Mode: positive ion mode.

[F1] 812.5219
339.289; I=2
599.504; I=4 C39H67O4+
625.519; I=100 C41H69O4+
671.503; I=3
672.507; I=9 C41H71NO4P+
673.511; I=70
797.536; I=2
Which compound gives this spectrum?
Best ion formula, uncertain: C47H75NO8P+. Confidence 0.76. Retention 999 s.

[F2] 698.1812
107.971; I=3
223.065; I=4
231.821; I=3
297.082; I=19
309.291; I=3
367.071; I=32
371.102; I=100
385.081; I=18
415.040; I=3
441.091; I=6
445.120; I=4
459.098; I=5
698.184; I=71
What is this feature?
Reads as siloxane background ion. This scan alone may not settle the call. Confidence 0.92. Retention 988 s.

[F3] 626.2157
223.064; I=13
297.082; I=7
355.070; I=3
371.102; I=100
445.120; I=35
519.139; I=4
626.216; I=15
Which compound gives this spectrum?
Reads as siloxane background ion. This scan alone may not settle the call. Confidence 0.93. Retention 992 s.

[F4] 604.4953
71.096; I=19
74.097; I=100
531.409; I=26 C33H55O5+ loss of C4H11N
Annotation?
Best ion formula, uncertain: C37H66NO5+. Confidence 0.57. Retention 997 s.

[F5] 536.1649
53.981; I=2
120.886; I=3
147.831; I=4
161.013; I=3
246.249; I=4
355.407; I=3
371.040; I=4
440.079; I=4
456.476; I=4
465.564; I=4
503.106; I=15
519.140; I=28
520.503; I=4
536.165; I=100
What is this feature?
Reads as siloxane background ion. This scan alone may not settle the call. Confidence 0.93. Retention 976 s.

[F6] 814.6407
129.890; I=2
138.940; I=2
149.150; I=2
184.074; I=29
228.203; I=2
250.312; I=4
266.737; I=3
327.224; I=2
339.288; I=17 C21H39O3+
361.273; I=23 C23H37O3+
634.578; I=58 C40H76NO4+
647.455; I=3
652.586; I=20 C40H78NO5+
723.487; I=4
780.549; I=9
796.639; I=100
What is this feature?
Best ion formula, uncertain: C46H88NO10+. Class: Sphingolipids. Confidence 0.85. Retention 978 s.

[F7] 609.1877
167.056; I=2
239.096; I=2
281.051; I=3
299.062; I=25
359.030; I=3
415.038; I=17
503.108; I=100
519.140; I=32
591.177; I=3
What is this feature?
Reads as siloxane background ion. This scan alone may not settle the call. Confidence 0.93. Retention 997 s.

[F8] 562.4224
153.957; I=3
344.758; I=3
354.721; I=3
446.437; I=3
464.445; I=28 C30H58NO2+ loss of H3PO4
484.583; I=3
489.395; I=3
544.413; I=100 C30H59NO5P+ loss of H2O
562.423; I=11 C30H61NO6P+ precursor
What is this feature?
Likely formula C30H60NO6P ([M+H]+, ion C30H61NO6P+). Class: Sphingolipids. This scan alone may not settle the call. Confidence 0.83. Retention 982 s.

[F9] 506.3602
72.028; I=4
264.270; I=4
390.374; I=7
408.384; I=28 C26H50NO2+ loss of H3PO4
488.350; I=100 C26H51NO5P+ loss of H2O
506.359; I=11 C26H53NO6P+ precursor
Identity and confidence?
Likely formula C26H52NO6P ([M+H]+, ion C26H53NO6P+). Class: Sphingolipids. Confidence 0.84. Retention 995 s.

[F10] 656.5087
71.004; I=6
225.076; I=14 C11H13O5+
243.086; I=7 C11H15O6+
337.199; I=3
355.212; I=37 C19H31O6+
467.337; I=100 C27H47O6+
579.462; I=92 C35H63O6+ loss of C2H7NO2
639.484; I=13 C37H67O8+ loss of NH3
656.511; I=15 C37H70NO8+ precursor
Annotation?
Likely formula C37H66O8 ([M+NH4]+, ion C37H70NO8+). Class: Carboxylic acids and derivatives. This scan alone may not settle the call. Confidence 0.76. Retention 984 s.

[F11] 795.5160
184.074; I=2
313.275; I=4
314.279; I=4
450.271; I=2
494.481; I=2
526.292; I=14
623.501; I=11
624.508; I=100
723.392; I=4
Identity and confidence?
Best ion formula, uncertain: C44H76O10P+. Retention 982 s.

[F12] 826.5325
97.134; I=2
137.981; I=2 C3HNNaO4+
151.180; I=2
183.075; I=2
184.073; I=3
212.012; I=2
219.773; I=2
228.164; I=2
285.244; I=7 C17H33O3+
311.258; I=10
313.273; I=10 C19H37O3+
316.979; I=2
339.290; I=7
349.677; I=2
485.023; I=2
549.487; I=20
567.499; I=24
723.436; I=3 C41H65NaO7P+
746.578; I=15
808.579; I=3
826.531; I=100 C46H78NNaO8P+ precursor
Annotation?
Probably PC 38:7, C46H78NO8P, as [M+Na]+. This scan alone may not settle the call. Confidence 0.79. Retention 989 s.

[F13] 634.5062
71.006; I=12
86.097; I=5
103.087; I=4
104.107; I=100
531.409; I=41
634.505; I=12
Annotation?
Small ions: 104.107 C5H14NO+, 86.097 C5H12N+. Retention 997 s.

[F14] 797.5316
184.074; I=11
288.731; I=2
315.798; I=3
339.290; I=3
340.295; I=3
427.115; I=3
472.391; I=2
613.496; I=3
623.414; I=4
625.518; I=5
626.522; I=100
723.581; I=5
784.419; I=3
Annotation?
Best ion formula, uncertain: C44H78O10P+. Retention 998 s.

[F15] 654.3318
71.060; I=7
71.065; I=16
637.306; I=100 C33H51O8P2+ loss of NH3
640.057; I=2
654.329; I=7 C33H54NO8P2+ precursor
Annotation?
Tentatively CC(C)(C)c1ccc(OP2(=O)OCC3(CO2)COP(=O)(Oc2ccc(C(C)(C)C)cc2C(C)(C)C)OC3)c(C(C)(C)C)c1 (C33H50O8P2, [M+NH4]+). This scan alone may not settle the call. Confidence 0.58. Retention 998 s.
Candidates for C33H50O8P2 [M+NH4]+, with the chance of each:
  CC(C)(C)c1ccc(OP2(=O)OCC3(CO2)COP(=O)(Oc2ccc(C(C)(C)C)cc2C(C)(C)C)OC3)c(C(C)(C)C)c1: 58%
  none of these: 42%

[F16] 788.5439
69.945; I=4
170.058; I=9 C4H13NO4P+
184.073; I=5 C5H15NO4P+
203.898; I=4
523.175; I=5
575.504; I=40 C37H67O4+
599.501; I=9
600.510; I=17 C35H71NO4P+
601.511; I=100
621.488; I=54
644.735; I=5
649.511; I=6
774.003; I=6
What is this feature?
Best ion formula, uncertain: C42H79NO10P+. Retention 993 s.

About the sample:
Organism: Mus musculus
Instrument: Q Exactive
Material: whole brain
Genotype: wild type
Extract: chloroform lipid extract, 3x diluted
Data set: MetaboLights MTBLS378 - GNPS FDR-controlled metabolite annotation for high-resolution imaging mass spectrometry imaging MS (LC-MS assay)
Tags: GNPS Metabolomics MetaboLights
